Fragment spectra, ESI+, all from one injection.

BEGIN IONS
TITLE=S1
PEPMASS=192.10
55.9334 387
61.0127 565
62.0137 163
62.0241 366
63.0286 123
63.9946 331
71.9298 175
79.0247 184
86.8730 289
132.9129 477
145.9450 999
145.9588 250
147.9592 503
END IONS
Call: Reads as inorganic or metal-containing ion. This scan alone may not settle the call. Confidence 0.78. RT = 1.4 min

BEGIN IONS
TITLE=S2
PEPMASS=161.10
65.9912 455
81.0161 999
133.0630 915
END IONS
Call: Reads as inorganic or metal-containing ion. This scan alone may not settle the call. Confidence 0.78. RT = 1.4 min

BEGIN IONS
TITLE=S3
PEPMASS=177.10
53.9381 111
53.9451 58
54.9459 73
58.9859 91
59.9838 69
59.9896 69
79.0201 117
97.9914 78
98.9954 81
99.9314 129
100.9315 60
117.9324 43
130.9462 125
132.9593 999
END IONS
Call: Reads as inorganic or metal-containing ion. This scan alone may not settle the call. Confidence 0.78. RT = 1.4 min

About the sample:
Mass spectrometer: ABI Sciex 5600 TripleTOF
Preparation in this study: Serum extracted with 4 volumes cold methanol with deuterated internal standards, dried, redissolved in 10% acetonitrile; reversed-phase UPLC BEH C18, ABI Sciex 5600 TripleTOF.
Run type: standard
This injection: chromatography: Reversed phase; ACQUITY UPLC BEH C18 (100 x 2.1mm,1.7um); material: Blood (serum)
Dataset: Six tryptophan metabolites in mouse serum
